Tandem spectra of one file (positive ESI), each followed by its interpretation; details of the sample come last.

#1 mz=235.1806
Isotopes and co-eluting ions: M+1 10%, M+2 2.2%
58.065[4](C3H8N+) 86.096[100](C5H12N+)
Which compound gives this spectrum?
Likely formula C14H22N2O ([M+H]+, ion C14H23N2O+). (p = 0.99). It comes off at 3.4 min. CE 35.

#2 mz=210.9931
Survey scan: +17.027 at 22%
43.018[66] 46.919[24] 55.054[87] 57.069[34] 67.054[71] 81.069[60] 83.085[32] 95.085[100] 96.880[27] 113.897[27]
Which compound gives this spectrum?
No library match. No formula scored well. It comes off at 3.4 min. CE 35.

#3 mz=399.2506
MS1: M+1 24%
55.054[44](C4H7+) 57.070[81](C4H9+) 59.049[5](C3H7O+) 83.085[32](C6H11+) 85.028[10](C4H5O2+) 98.984[17](H4O4P+) 101.096[20](C6H13O+) 143.010[10](C2H8O5P+) 199.073[100](C6H16O5P+) 299.162[28]
Identity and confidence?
[M+H]+ of C18H39O7P; best candidate, uncertain: Tri(butoxyethyl)phosphate, CCCCOCCOP(=O)(OCCOCCCC)OCCOCCCC. Likely class: Organic phosphoric acids and derivatives. (p = 0.54). It comes off at 3.6 min. CE 35.
Chance of each structure for C18H39O7P [M+H]+: Tri(butoxyethyl)phosphate, CCCCOCCOP(=O)(OCCOCCCC)OCCOCCCC, p=0.54; not listed, p=0.46

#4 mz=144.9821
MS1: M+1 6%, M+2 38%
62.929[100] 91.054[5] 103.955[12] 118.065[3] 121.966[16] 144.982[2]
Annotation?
Likely inorganic or metal-containing ion. (p = 0.80). It comes off at 3.6 min. CE 35.

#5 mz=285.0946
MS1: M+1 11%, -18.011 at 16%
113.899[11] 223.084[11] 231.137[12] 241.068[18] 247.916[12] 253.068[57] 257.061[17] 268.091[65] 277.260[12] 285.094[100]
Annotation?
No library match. Tentative formulas, best first: C17H17O2S+, score 0.38; C11H18NaO7+, score 0.38. Neutral losses: CH4O to 253.068. It comes off at 3.7 min. CE 35.

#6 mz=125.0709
42.034[23](C2H4N+ (loss of C4H5NO)) 57.070[45](C4H9+ (loss of C2N2O)) 69.044[100](C3H5N2+ (loss of C3H4O)) 81.044[44](C4H5N2+ (loss of C2H4O)) 95.060[21](C5H7N2+ (loss of CH2O)) 96.068[100] 97.076[46](C5H9N2+ (loss of CO)) 109.076[42] 110.083[44] 125.070[53](precursor)
Identity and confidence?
Likely formula C6H8N2O ([M+H]+, ion C6H9N2O+). (p = 0.82) The spectrum may be mixed. It comes off at 3.8 min. CE 35.
Chance of each structure: Cn1cnc(CC=O)c1 as [M+H]+, p=0.09; 1-(1H-imidazol-3-ium-3-yl)propan-2-one, CC(=O)C[n+]1cc[nH]c1 as [M+H]+, p=0.07; not listed, p=0.84

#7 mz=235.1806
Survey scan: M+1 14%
58.065[4](C3H8N+) 86.096[100](C5H12N+)
What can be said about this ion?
Likely formula C14H22N2O ([M+H]+, ion C14H23N2O+). (p = 0.99). It comes off at 3.8 min. CE 35.

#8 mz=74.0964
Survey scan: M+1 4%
42.034[1] 44.049[1](C2H6N+ (loss of C2H6)) 46.065[24](C2H8N+ (loss of C2H4)) 50.726[1] 50.959[1] 53.013[1] 56.049[6] 57.033[2] 63.990[1] 74.096[100](precursor)
Annotation?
The ion is C4H12N+. Likely class: Organonitrogen compounds. May be an in-source fragment. (p = 1.00). It comes off at 3.8 min. CE 35.

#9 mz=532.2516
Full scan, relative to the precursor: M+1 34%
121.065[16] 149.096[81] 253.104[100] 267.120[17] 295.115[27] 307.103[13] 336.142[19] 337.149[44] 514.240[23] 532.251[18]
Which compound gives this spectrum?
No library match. No formula scored well. Neutral losses: H2O to 514.240. Low-mass fragments fit 149.096 C10H13O+, 121.065 C8H9O+. It comes off at 3.8 min. CE 35.

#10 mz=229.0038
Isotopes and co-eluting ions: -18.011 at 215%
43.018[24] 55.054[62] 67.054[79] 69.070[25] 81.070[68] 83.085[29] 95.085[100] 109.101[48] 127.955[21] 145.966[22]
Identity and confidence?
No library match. No formula scored well. It comes off at 3.8 min. CE 35.

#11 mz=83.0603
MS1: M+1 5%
42.034[100](C2H4N+ (loss of C2H3N)) 56.049[6](C3H6N+ (loss of HCN)) 83.060[32](precursor)
What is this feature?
The ion is C4H7N2+. (p = 0.99). It comes off at 3.8 min. CE 35.

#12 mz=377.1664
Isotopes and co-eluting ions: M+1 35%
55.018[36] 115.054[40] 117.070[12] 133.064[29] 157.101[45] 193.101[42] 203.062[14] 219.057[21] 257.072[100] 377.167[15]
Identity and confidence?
Best ion formula, uncertain: C24H26O2P+. It comes off at 3.8 min. CE 35.

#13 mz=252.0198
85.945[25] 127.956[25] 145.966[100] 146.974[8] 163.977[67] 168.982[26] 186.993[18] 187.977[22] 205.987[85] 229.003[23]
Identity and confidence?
Likely inorganic or metal-containing ion. (p = 0.80). It comes off at 3.8 min. CE 35.

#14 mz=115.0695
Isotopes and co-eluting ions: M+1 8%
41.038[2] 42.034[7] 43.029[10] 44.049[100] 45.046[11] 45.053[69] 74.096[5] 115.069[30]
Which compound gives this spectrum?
[M+H]+ of C4H7N3O; best candidate, uncertain: Creatinine, CN1CC(=O)NC1=N. The selected precursor is its M+1 isotope peak. (p = 0.66). It comes off at 3.8 min. CE 35.

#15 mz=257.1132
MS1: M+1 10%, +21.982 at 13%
69.033[7](C4H5O+) 80.049[12](C5H6N+) 81.057[6] 82.065[30](C5H8N+) 97.028[5](C5H5O2+) 108.044[100](C6H6NO+) 125.071[77](C6H9N2O+) 149.023[12](C8H5O3+) 240.086[10](C11H14NO5+ (loss of NH3)) 257.113[20](precursor)
What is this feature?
[M+H]+ of C11H16N2O5; best candidate, uncertain: 1-(beta-Ribofuranosyl)-1,4-dihydronicotinamide, NC(=O)C1=CN(C2OC(CO)C(O)C2O)C=CC1. (p = 0.52). It comes off at 3.9 min. CE 35.
Chance of each structure for C11H16N2O5 [M+H]+: 1-(beta-Ribofuranosyl)-1,4-dihydronicotinamide, NC(=O)C1=CN(C2OC(CO)C(O)C2O)C=CC1, p=0.52; not listed, p=0.48

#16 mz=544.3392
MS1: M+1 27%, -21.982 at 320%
86.096[19](C5H12N+) 104.107[58](C5H14NO+) 125.000[9](C2H6O4P+) 184.073[100](C5H15NO4P+) 544.339[9](precursor)
Annotation?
Tentatively the lipid LPC 20:4 (C28H50NO7P, [M+H]+). (p = 0.54). It comes off at 3.9 min. CE 35.

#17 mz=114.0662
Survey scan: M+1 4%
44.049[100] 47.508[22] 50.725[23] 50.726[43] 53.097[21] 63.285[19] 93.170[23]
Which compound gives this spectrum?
The ion is C4H8N3O+. May be an in-source fragment. Some main peaks are unassigned, so the spectrum may be mixed. It comes off at 4.0 min. CE 35.

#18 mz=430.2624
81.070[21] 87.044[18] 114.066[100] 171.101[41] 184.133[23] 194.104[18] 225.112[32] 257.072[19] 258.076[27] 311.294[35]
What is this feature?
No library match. No formula scored well. Low-mass fragments fit 171.101 C9H15O3+, 114.066 C4H8N3O+, 87.044 C4H7O2+, 81.070 C6H9+. It comes off at 4.0 min. CE 35.

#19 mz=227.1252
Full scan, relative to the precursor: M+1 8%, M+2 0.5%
44.049[22](C2H6N+) 114.066[100](C4H8N3O+)
Annotation?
The ion is C8H15N6O2+. (p = 0.96). It comes off at 4.0 min. CE 35.

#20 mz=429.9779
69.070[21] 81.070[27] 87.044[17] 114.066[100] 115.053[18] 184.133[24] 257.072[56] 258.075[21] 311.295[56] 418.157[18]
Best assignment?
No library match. No formula scored well. Low-mass fragments fit 115.053 C9H7+, 114.066 C4H8N3O+, 87.044 C4H7O2+, 81.070 C6H9+, 69.070 C5H9+. It comes off at 4.1 min. CE 35.

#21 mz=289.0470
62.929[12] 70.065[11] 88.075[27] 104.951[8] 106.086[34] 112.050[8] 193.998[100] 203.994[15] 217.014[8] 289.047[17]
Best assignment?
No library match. No formula scored well. Low-mass fragments fit 88.075 C4H10NO+, 70.065 C4H8N+. It comes off at 4.1 min. CE 35.

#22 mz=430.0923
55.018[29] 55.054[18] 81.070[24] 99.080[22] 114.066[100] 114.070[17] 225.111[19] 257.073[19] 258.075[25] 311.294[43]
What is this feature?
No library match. No formula scored well. Low-mass fragments fit 114.066 C4H8N3O+, 99.080 C6H11O+, 81.070 C6H9+, 55.054 C4H7+, 55.018 C3H3O+. It comes off at 4.1 min. CE 35.

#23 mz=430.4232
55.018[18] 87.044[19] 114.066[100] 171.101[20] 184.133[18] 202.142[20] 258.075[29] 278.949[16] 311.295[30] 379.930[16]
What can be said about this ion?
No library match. No formula scored well. Low-mass fragments fit 171.101 C9H15O3+, 114.066 C4H8N3O+, 87.044 C4H7O2+, 55.018 C3H3O+. It comes off at 4.1 min. CE 35.

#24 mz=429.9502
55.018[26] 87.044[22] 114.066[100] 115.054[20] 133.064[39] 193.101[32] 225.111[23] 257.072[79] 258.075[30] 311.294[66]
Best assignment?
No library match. No formula scored well. Low-mass fragments fit 115.054 C9H7+, 114.066 C4H8N3O+, 87.044 C4H7O2+, 55.018 C3H3O+. It comes off at 4.1 min. CE 35.

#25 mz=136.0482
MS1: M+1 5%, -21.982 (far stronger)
55.029[76](C2H3N2+ (loss of C2H4NNaO)) 65.038[9] 67.029[17](C3H3N2+ (loss of CH4NNaO)) 82.040[40](C3H4N3+ (loss of CH3NaO)) 92.024[17] 92.049[8] 94.040[68](C4H4N3+ (loss of H3NaO)) 94.065[7] 110.034[100] 119.035[68]
Best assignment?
The ion is C4H7N3NaO+. Another ion of the same compound would help confirm this. (p = 0.98). It comes off at 4.2 min. CE 35.

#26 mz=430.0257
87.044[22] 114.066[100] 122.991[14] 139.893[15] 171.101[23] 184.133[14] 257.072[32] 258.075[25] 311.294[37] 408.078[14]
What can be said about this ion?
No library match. No formula scored well. Low-mass fragments fit 171.101 C9H15O3+, 114.066 C4H8N3O+, 87.044 C4H7O2+. The spectrum may be mixed. It comes off at 4.2 min. CE 35.

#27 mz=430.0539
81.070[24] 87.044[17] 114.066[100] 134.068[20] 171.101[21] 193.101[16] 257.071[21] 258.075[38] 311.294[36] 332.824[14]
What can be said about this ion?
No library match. No formula scored well. Low-mass fragments fit 171.101 C9H15O3+, 114.066 C4H8N3O+, 87.044 C4H7O2+, 81.070 C6H9+. It comes off at 4.2 min. CE 35.

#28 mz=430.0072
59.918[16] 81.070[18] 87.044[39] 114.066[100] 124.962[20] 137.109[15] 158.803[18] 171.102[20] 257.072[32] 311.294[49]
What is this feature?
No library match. No formula scored well. Low-mass fragments fit 114.066 C4H8N3O+, 87.044 C4H7O2+, 81.070 C6H9+. It comes off at 4.2 min. CE 35.

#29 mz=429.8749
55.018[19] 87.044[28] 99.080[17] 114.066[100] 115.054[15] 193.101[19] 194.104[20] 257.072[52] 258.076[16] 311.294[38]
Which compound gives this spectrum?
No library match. No formula scored well. Low-mass fragments fit 115.054 C9H7+, 114.066 C4H8N3O+, 99.080 C6H11O+, 87.044 C4H7O2+, 55.018 C3H3O+. It comes off at 4.2 min. CE 35.

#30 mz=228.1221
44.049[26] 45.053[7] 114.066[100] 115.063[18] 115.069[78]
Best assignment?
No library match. No formula scored well. Low-mass fragments fit 44.049 C2H6N+. The spectrum may be mixed. It comes off at 4.2 min. CE 35.

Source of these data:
Organism or sample type: Homo sapiens
Instrument: Thermo Orbitrap Fusion Lumos Tribrid
Time: day 28 after CAR T infusion
Method: HILIC positive
Clinical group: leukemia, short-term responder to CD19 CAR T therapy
Treatment: CD19 CAR T cell therapy
Material: bone marrow serum
Sample metadata: sample source: Bone marrow serum
Study: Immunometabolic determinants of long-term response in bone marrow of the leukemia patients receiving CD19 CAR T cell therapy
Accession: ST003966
